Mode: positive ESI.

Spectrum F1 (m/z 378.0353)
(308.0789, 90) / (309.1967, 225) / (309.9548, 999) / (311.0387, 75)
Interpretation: Likely inorganic or metal-containing ion. A better scan would help confirm this. Estimated probability 0.78. Elutes at 50.6 min. Energy setting: 35.

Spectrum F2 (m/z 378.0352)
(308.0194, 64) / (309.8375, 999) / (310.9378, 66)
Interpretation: Likely inorganic or metal-containing ion. A better scan would help confirm this. Estimated probability 0.78. Elutes at 50.6 min. Energy setting: 35.

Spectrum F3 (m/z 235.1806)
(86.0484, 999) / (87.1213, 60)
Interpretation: Ion formula probably C14H23N2O+. Estimated probability 0.61. Elutes at 50.7 min. Energy setting: 35.

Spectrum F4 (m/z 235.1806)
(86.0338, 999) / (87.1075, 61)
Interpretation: Ion formula probably C14H23N2O+. Some main peaks are unassigned, so the spectrum may be mixed. Elutes at 50.9 min. Energy setting: 35.

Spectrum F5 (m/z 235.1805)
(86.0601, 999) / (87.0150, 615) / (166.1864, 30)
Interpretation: Ion formula probably C14H23N2O+. Estimated probability 0.64. Elutes at 51.6 min. Energy setting: 35.
Peak assignments: 86.0601 = C4H8NO+

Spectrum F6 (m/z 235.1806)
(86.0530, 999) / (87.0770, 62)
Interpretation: Ion formula probably C14H23N2O+. Some main peaks are unassigned, so the spectrum may be mixed. Elutes at 51.7 min. Energy setting: 35.

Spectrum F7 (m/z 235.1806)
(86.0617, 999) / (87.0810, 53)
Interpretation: Ion formula probably C14H23N2O+. Some main peaks are unassigned, so the spectrum may be mixed. Elutes at 51.9 min. Energy setting: 35.

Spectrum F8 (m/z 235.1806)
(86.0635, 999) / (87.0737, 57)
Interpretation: Ion formula probably C14H23N2O+. Some main peaks are unassigned, so the spectrum may be mixed. Elutes at 52.1 min. Energy setting: 35.

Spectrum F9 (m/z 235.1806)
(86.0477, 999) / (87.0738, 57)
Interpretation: Ion formula probably C14H23N2O+. Estimated probability 0.66. Elutes at 52.2 min. Energy setting: 35.

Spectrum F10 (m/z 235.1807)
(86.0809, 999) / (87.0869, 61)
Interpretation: Ion formula probably C14H23N2O+. Some main peaks are unassigned, so the spectrum may be mixed. Elutes at 52.5 min. Energy setting: 35.

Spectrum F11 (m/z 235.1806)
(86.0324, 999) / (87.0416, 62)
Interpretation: Ion formula probably C14H23N2O+. Some main peaks are unassigned, so the spectrum may be mixed. Elutes at 52.8 min. Energy setting: 35.

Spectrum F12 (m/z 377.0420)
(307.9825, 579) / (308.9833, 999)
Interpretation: Likely inorganic or metal-containing ion. A better scan would help confirm this. Estimated probability 0.78. Elutes at 53.0 min. Energy setting: 35.

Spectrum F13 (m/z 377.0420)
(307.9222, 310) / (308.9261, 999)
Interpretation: Likely inorganic or metal-containing ion. A better scan would help confirm this. Estimated probability 0.78. Elutes at 53.1 min. Energy setting: 35.

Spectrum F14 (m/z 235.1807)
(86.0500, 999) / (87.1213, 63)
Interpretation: Ion formula probably C14H23N2O+. Some main peaks are unassigned, so the spectrum may be mixed. Elutes at 53.1 min. Energy setting: 35.

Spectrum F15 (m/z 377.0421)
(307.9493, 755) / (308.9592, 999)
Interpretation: Likely inorganic or metal-containing ion. A better scan would help confirm this. Estimated probability 0.78. Elutes at 53.1 min. Energy setting: 35.

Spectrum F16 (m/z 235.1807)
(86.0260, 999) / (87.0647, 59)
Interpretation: Ion formula probably C14H23N2O+. Some main peaks are unassigned, so the spectrum may be mixed. Elutes at 53.2 min. Energy setting: 35.

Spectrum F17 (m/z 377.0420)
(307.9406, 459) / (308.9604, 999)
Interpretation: Likely inorganic or metal-containing ion. A better scan would help confirm this. Estimated probability 0.78. Elutes at 53.2 min. Energy setting: 35.

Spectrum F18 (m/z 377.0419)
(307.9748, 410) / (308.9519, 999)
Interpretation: Likely inorganic or metal-containing ion. A better scan would help confirm this. Estimated probability 0.78. Elutes at 53.2 min. Energy setting: 35.

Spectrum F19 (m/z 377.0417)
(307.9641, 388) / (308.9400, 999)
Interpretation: Likely inorganic or metal-containing ion. A better scan would help confirm this. Estimated probability 0.78. Elutes at 53.4 min. Energy setting: 35.

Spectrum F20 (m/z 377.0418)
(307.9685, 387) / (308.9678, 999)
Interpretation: Likely inorganic or metal-containing ion. A better scan would help confirm this. Estimated probability 0.78. Elutes at 53.4 min. Energy setting: 35.

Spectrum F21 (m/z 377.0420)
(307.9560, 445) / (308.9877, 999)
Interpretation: Likely inorganic or metal-containing ion. A better scan would help confirm this. Estimated probability 0.78. Elutes at 53.4 min. Energy setting: 35.

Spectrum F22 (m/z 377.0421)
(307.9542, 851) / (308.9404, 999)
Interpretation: Likely inorganic or metal-containing ion. Estimated probability 0.80. Elutes at 53.5 min. Energy setting: 35.

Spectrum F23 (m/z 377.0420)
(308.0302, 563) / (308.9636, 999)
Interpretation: Likely inorganic or metal-containing ion. A better scan would help confirm this. Estimated probability 0.78. Elutes at 53.5 min. Energy setting: 35.

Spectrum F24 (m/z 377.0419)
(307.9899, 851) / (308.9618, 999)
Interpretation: Likely inorganic or metal-containing ion. A better scan would help confirm this. Estimated probability 0.78. Elutes at 53.5 min. Energy setting: 35.

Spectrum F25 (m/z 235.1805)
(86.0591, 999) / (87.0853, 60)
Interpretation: Ion formula probably C14H23N2O+. Estimated probability 0.57. Elutes at 53.5 min. Energy setting: 35.
Peak assignments: 86.0591 = C4H8NO+

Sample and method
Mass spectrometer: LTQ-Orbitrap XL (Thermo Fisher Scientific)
Sample: blank injection
Dataset: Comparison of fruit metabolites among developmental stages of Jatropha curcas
